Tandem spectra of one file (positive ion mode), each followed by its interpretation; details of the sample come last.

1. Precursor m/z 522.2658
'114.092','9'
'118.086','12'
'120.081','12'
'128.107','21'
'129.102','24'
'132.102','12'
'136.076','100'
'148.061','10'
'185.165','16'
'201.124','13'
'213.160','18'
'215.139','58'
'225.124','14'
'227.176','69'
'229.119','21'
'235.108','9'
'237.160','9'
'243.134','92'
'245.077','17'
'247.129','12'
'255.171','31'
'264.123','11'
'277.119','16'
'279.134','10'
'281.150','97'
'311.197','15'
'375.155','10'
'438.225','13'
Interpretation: Ion formula probably C22H40N3O11+. Confidence 0.53. Eluted at 2.5 min.
Peak formulas, by exact mass: 438.225 C21H32N3O7+ (loss of CH8O4); 375.155 C19H23N2O6+; 311.197 C16H27N2O4+; 281.150 C14H21N2O4+; 279.134 C14H19N2O4+; 277.119 C14H17N2O4+; 264.123 C14H18NO4+; 255.171 C13H23N2O3+; 247.129 C10H19N2O5+; 245.077 C9H13N2O6+; 243.134 C11H19N2O4+; 237.160 C13H21N2O2+; 235.108 C12H15N2O3+; 229.119 C10H17N2O4+; 227.176 C12H23N2O2+; 225.124 C11H17N2O3+; 215.139 C10H19N2O3+; 213.160 C11H21N2O2+; 201.124 C9H17N2O3+; 185.165 C10H21N2O+; 148.061 C5H10NO4+; 132.102 C6H14NO2+; 128.107 C7H14NO+; 118.086 C5H12NO2+; 114.092 C6H12NO+

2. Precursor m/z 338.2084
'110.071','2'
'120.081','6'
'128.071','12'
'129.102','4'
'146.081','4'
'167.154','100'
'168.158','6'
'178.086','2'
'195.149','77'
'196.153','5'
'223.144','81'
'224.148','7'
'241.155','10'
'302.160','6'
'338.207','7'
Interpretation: C17H28N3O4+; most likely C17H27N3O4 as [M+H]+. No structure assigned. Confidence 0.89. Eluted at 2.5 min.
Peak formulas, by exact mass: 338.207 C17H28N3O4+ (precursor); 241.155 C12H21N2O3+ (loss of C5H7NO); 223.144 C12H19N2O2+; 195.149 C11H19N2O+; 167.154 C10H19N2+; 128.071 C6H10NO2+

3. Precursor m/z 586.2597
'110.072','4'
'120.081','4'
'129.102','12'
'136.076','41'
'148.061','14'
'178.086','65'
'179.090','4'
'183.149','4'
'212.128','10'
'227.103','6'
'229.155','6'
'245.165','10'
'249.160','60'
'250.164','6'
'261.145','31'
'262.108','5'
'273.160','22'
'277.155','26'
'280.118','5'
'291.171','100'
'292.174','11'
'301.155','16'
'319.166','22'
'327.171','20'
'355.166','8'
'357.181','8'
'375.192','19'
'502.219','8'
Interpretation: Ion formula probably C26H40N3O12+. Confidence 0.55. Eluted at 2.5 min.
Peak formulas, by exact mass: 502.219 C25H32N3O8+ (loss of CH8O4); 375.192 C20H27N2O5+; 357.181 C20H25N2O4+; 327.171 C19H23N2O3+; 319.166 C17H23N2O4+; 301.155 C17H21N2O3+; 291.171 C16H23N2O3+; 280.118 C14H18NO5+; 277.155 C15H21N2O3+; 273.160 C16H21N2O2+; 262.108 C14H16NO4+; 261.145 C11H21N2O5+; 249.160 C14H21N2O2+; 245.165 C15H21N2O+; 229.155 C11H21N2O3+; 227.103 C10H15N2O4+; 212.128 C11H18NO3+; 183.149 C10H19N2O+; 178.086 C10H12NO2+; 148.061 C5H10NO4+; 110.072 C5H8N3+

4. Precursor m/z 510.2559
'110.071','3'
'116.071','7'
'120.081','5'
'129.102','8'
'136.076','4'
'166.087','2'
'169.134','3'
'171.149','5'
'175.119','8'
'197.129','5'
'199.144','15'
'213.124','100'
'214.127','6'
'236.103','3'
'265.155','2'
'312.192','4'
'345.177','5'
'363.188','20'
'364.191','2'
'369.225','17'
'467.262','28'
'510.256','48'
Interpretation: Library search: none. No formula scored well. Fragments with one fitting formula: 116.071 C5H10NO2+. Eluted at 2.5 min.

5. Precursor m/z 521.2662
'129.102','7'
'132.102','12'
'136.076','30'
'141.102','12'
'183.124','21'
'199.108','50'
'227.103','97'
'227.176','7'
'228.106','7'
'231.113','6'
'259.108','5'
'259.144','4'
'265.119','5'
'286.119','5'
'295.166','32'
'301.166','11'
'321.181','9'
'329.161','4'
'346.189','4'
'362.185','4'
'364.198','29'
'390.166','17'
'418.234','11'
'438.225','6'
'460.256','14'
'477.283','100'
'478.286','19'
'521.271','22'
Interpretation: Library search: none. No formula scored well. Fragments with one fitting formula: 141.102 C7H13N2O+, 132.102 C6H14NO2+. Eluted at 2.5 min.

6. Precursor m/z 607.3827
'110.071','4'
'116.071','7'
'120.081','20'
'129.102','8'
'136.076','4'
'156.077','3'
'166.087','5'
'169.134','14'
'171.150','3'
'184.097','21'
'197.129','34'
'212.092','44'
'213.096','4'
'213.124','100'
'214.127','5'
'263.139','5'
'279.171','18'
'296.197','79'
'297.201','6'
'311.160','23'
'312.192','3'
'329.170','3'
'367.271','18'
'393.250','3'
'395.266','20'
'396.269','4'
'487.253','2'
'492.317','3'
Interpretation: Tentatively CC(C)C(NC(=O)C1CCCN1)C(=O)NC(C(=O)NC(C(=O)N1CCCC1C(=O)N1CCCC1C(=O)O)C(C)C)C(C)C or a related isomer (C30H50N6O7, [M+H]+). Confidence 0.61. Eluted at 2.6 min.
Chance of each structure for C30H50N6O7 [M+H]+: CC(C)C(NC(=O)C1CCCN1)C(=O)NC(C(=O)NC(C(=O)N1CCCC1C(=O)N1CCCC1C(=O)O)C(C)C)C(C)C (0.61); CC(C)C(N)C(=O)N1CCCC1C(=O)NC(C(=O)NC(C(=O)N1CCCC1C(=O)N1CCCC1C(=O)O)C(C)C)C(C)C (in silico) (0.04); none of these (0.35)
Peak formulas, by exact mass: 395.266 C20H35N4O4+; 311.160 C15H23N2O5+; 296.197 C15H26N3O3+; 279.171 C15H23N2O3+; 263.139 C14H19N2O3+; 213.124 C10H17N2O3+; 212.092 C10H14NO4+; 197.129 C10H17N2O2+; 184.097 C9H14NO3+; 169.134 C9H17N2O+; 166.087 C9H12NO2+; 116.071 C5H10NO2+; 110.071 C5H8N3+

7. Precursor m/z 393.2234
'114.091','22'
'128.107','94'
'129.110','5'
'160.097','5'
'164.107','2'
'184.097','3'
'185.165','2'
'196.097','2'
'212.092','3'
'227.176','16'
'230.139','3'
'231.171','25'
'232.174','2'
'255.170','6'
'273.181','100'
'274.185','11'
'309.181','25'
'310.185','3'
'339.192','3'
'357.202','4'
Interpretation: Ion formula probably C17H33N2O8+. Confidence 0.55. Eluted at 2.6 min.
Peak formulas, by exact mass: 357.202 C17H29N2O6+ (loss of 2 H2O); 309.181 C16H25N2O4+ (loss of CH8O4); 273.181 C13H25N2O4+; 255.170 C13H23N2O3+; 231.171 C11H23N2O3+; 227.176 C12H23N2O2+; 160.097 C7H14NO3+; 128.107 C7H14NO+; 114.091 C6H12NO+

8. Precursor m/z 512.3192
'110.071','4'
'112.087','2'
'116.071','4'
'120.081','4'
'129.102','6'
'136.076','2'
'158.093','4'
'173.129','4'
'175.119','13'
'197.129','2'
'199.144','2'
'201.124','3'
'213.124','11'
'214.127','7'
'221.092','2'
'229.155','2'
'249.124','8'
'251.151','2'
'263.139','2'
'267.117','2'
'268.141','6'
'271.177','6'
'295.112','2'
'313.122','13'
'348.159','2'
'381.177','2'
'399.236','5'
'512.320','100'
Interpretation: C23H42N7O6+; most likely C23H41N7O6 as [M+H]+. No structure assigned. Confidence 0.79. Eluted at 2.6 min.
Peak formulas, by exact mass: 512.320 C23H42N7O6+ (precursor); 399.236 C17H31N6O5+; 381.177 C17H25N4O6+; 271.177 C12H23N4O3+; 268.141 C11H18N5O3+; 263.139 C14H19N2O3+; 251.151 C12H19N4O2+; 249.124 C13H17N2O3+; 229.155 C11H21N2O3+; 221.092 C11H13N2O3+; 213.124 C10H17N2O3+; 201.124 C9H17N2O3+; 199.144 C10H19N2O2+; 197.129 C10H17N2O2+; 175.119 C6H15N4O2+; 173.129 C8H17N2O2+; 158.093 C6H12N3O2+; 116.071 C5H10NO2+; 112.087 C5H10N3+; 110.071 C5H8N3+

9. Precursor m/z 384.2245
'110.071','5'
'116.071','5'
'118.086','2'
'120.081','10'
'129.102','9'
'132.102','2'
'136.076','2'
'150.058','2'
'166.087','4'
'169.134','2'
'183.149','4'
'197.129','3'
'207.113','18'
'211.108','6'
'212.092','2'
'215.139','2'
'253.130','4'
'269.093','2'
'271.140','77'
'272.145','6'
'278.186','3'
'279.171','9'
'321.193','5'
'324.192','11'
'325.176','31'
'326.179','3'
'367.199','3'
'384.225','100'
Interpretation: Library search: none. Candidate ion formulas, none certain: C17H30N5O5+ 0.89. Top candidate: [M+H]+ of C17H29N5O5. Assuming C17H30N5O5+: assigned ions: 325.176 C16H25N2O5+, 324.192 C16H26N3O4+, 321.193 C16H25N4O3+, 279.171 C15H23N2O3+, 271.140 C11H19N4O4+, 253.130 C11H17N4O3+, 211.108 C10H15N2O3+, 207.113 C11H15N2O2+, 183.149 C10H19N2O+, 166.087 C9H12NO2+, 116.071 C5H10NO2+, 110.071 C5H8N3+. Eluted at 2.6 min.

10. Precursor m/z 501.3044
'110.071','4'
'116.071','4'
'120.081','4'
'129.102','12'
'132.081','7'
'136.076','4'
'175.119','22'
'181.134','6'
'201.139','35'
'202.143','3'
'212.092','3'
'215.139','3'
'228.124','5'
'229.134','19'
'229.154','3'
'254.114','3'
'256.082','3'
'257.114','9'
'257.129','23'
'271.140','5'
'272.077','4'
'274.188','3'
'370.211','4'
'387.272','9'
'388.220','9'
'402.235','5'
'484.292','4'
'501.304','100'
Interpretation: Ion formula probably C22H41N6O7+. This scan alone may not settle the call. Confidence 0.61. Eluted at 2.6 min.
Peak formulas, by exact mass: 501.304 C22H41N6O7+ (precursor); 402.235 C17H32N5O6+ (loss of C5H9NO); 388.220 C16H30N5O6+; 387.272 C17H35N6O4+; 274.188 C11H24N5O3+; 272.077 C11H14NO7+; 271.140 C11H19N4O4+; 257.129 C15H17N2O2+; 256.082 C11H14NO6+; 254.114 C11H16N3O4+; 229.154 C11H21N2O3+; 229.134 C14H17N2O+; 215.139 C10H19N2O3+; 212.092 C10H14NO4+; 201.139 C13H17N2+; 181.134 C10H17N2O+; 175.119 C6H15N4O2+; 132.081 C9H10N+; 116.071 C5H10NO2+; 110.071 C5H8N3+

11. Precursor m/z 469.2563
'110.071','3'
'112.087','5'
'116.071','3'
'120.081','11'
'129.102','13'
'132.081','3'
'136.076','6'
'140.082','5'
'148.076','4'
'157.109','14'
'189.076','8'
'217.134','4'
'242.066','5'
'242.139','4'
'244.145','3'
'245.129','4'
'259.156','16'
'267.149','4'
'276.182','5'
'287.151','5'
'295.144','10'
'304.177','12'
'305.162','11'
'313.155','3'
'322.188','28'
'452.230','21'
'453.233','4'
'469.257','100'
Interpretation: Tentatively Arg-Phe-Phe, NC(N)=NCCCC(N)C(=O)NC(Cc1ccccc1)C(=O)NC(Cc1ccccc1)C(=O)O or a related isomer (C24H32N6O4, [M+H]+). Confidence 0.52. Eluted at 2.6 min.
Chance of each structure for C24H32N6O4 [M+H]+: Arg-Phe-Phe, NC(N)=NCCCC(N)C(=O)NC(Cc1ccccc1)C(=O)NC(Cc1ccccc1)C(=O)O (0.39); Phe-Arg-Phe, NC(N)=NCCCC(NC(=O)C(N)Cc1ccccc1)C(=O)NC(Cc1ccccc1)C(=O)O (0.05); none of these (0.56)
Peak formulas, by exact mass: 469.257 C24H33N6O4+ (precursor); 452.230 C24H30N5O4+ (loss of NH3); 322.188 C15H24N5O3+; 313.155 C18H21N2O3+; 305.162 C15H21N4O3+; 304.177 C15H22N5O2+; 295.144 C18H19N2O2+; 287.151 C15H19N4O2+; 276.182 C14H22N5O+; 267.149 C17H19N2O+; 259.156 C14H19N4O+; 245.129 C14H17N2O2+; 244.145 C14H18N3O+; 217.134 C13H17N2O+; 157.109 C6H13N4O+; 148.076 C9H10NO+; 140.082 C6H10N3O+; 132.081 C9H10N+; 116.071 C5H10NO2+; 112.087 C5H10N3+; 110.071 C5H8N3+

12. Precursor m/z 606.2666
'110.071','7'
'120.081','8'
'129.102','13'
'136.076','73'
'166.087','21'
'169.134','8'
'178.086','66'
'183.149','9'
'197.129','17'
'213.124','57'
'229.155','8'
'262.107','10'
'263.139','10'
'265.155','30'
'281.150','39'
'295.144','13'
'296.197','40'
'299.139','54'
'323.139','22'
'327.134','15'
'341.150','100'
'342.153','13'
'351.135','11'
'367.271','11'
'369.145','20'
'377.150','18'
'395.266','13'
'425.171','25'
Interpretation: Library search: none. Candidate ion formulas, none certain: C29H40N3O11+ 0.14. Fragments with one fitting formula: 169.134 C9H17N2O+, 110.071 C5H8N3+. Eluted at 2.7 min.

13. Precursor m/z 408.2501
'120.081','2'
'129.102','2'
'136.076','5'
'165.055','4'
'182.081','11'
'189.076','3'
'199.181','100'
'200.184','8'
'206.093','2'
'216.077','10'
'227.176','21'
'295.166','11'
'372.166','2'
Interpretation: Tentatively Ile-Leu-Tyr, CCC(C)C(N)C(=O)NC(CC(C)C)C(=O)NC(Cc1ccc(O)cc1)C(=O)O or a related isomer (C21H33N3O5, [M+H]+). Confidence 0.52. Eluted at 2.7 min.
Peak formulas, by exact mass: 295.166 C15H23N2O4+; 227.176 C12H23N2O2+; 216.077 C11H10N3O2+; 199.181 C11H23N2O+; 182.081 C9H12NO3+

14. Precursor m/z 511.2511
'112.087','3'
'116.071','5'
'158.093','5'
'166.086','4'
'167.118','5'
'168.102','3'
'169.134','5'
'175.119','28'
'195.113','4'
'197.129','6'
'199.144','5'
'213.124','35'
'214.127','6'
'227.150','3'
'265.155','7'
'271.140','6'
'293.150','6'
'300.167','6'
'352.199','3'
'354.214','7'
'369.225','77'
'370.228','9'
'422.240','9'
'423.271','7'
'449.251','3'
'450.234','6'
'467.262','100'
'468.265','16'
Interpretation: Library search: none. Candidate ion formulas, none certain: C22H35N6O8+ 0.20. Mass differences fit CO2 to 467.262. Fragments with one fitting formula: 167.118 C9H15N2O+, 158.093 C6H12N3O2+. Eluted at 2.7 min.

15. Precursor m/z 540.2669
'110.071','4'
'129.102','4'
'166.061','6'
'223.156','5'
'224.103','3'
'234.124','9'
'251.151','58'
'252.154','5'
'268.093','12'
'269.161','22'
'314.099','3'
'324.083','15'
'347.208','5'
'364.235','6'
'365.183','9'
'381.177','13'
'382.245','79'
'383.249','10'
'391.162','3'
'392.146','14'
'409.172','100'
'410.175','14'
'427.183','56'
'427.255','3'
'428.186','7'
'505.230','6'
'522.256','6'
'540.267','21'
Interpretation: Ion formula probably C24H38N5O9+. Confidence 0.75. Eluted at 2.7 min.
Peak formulas, by exact mass: 540.267 C24H38N5O9+ (precursor); 522.256 C24H36N5O8+ (loss of H2O); 505.230 C24H33N4O8+ (loss of H2O + NH3); 427.183 C18H27N4O8+; 409.172 C18H25N4O7+; 392.146 C18H22N3O7+; 381.177 C17H25N4O6+; 365.183 C17H25N4O5+; 364.235 C18H30N5O3+; 324.083 C13H14N3O7+; 269.161 C12H21N4O3+; 268.093 C11H14N3O5+; 251.151 C12H19N4O2+; 234.124 C12H16N3O2+; 223.156 C11H19N4O+; 166.061 C7H8N3O2+

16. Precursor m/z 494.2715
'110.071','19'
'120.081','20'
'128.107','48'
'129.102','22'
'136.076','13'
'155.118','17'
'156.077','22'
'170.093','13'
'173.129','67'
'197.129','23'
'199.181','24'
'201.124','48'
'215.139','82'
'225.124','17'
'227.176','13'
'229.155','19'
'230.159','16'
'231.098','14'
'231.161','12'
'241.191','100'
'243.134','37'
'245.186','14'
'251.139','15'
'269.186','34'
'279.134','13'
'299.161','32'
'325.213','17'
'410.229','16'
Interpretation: C21H40N3O10+; most likely C21H39N3O10 as [M+H]+. No structure assigned. Confidence 0.80. Eluted at 2.7 min.
Peak formulas, by exact mass: 410.229 C20H32N3O6+ (loss of CH8O4); 325.213 C17H29N2O4+; 299.161 C14H23N2O5+; 269.186 C14H25N2O3+; 251.139 C13H19N2O3+; 245.186 C12H25N2O3+; 243.134 C11H19N2O4+; 241.191 C13H25N2O2+; 231.098 C9H15N2O5+; 229.155 C11H21N2O3+; 227.176 C12H23N2O2+; 225.124 C11H17N2O3+; 215.139 C10H19N2O3+; 201.124 C9H17N2O3+; 199.181 C11H23N2O+; 197.129 C10H17N2O2+; 173.129 C8H17N2O2+; 170.093 C7H12N3O2+; 156.077 C6H10N3O2+; 155.118 C8H15N2O+; 128.107 C7H14NO+; 110.071 C5H8N3+

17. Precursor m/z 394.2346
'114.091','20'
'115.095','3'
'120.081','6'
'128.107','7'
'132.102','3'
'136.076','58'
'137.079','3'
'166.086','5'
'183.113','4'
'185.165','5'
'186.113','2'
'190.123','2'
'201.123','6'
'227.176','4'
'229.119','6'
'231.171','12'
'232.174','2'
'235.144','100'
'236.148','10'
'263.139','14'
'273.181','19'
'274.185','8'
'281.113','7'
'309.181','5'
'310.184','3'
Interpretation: Tentatively Tyr-Leu-Val, CC(C)CC(NC(=O)C(N)Cc1ccc(O)cc1)C(=O)NC(C(=O)O)C(C)C or a related isomer (C20H31N3O5, [M+H]+). Confidence 0.50. Eluted at 2.7 min.
Peak formulas, by exact mass: 309.181 C16H25N2O4+ (loss of C4H7NO); 281.113 C13H17N2O5+; 273.181 C13H25N2O4+; 263.139 C14H19N2O3+; 235.144 C13H19N2O2+; 231.171 C11H23N2O3+; 229.119 C10H17N2O4+; 201.123 C9H17N2O3+; 185.165 C10H21N2O+; 183.113 C9H15N2O2+; 166.086 C9H12NO2+; 128.107 C7H14NO+; 114.091 C6H12NO+

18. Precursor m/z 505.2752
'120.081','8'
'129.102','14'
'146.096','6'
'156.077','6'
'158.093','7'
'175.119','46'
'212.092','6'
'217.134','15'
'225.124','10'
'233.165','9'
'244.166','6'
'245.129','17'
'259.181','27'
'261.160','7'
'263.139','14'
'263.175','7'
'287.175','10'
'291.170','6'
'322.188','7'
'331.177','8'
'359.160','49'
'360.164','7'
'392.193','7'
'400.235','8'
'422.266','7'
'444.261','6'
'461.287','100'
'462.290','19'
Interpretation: Ion formula probably C24H37N6O6+. This scan alone may not settle the call. Confidence 0.68. Eluted at 2.7 min.
Peak formulas, by exact mass: 461.287 C23H37N6O4+ (loss of CO2); 444.261 C23H34N5O4+ (loss of CH3NO2); 422.266 C22H36N3O5+ (loss of C2HN3O); 400.235 C21H30N5O3+; 392.193 C18H26N5O5+; 359.160 C19H23N2O5+; 331.177 C17H23N4O3+; 322.188 C15H24N5O3+; 291.170 C16H23N2O3+; 287.175 C17H23N2O2+; 263.175 C15H23N2O2+; 263.139 C14H19N2O3+; 261.160 C15H21N2O2+; 259.181 C16H23N2O+; 245.129 C14H17N2O2+; 244.166 C11H22N3O3+; 233.165 C14H21N2O+; 225.124 C11H17N2O3+; 217.134 C13H17N2O+; 212.092 C10H14NO4+; 175.119 C6H15N4O2+; 158.093 C6H12N3O2+; 156.077 C6H10N3O2+; 146.096 C10H12N+

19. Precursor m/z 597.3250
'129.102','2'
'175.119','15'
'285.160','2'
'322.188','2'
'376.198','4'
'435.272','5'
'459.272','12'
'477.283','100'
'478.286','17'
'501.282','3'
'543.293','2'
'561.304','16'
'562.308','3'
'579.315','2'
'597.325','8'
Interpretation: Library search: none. No formula scored well. Mass differences fit 2 H2O to 561.304. Eluted at 2.7 min.

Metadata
Instrument: Q Exactive
This injection: method: C18 reverse phase, positive mode, Q Exactive; run type: medium control; extract: methanol-water (1:1)
Project: Populus trees 153 microbial isolates
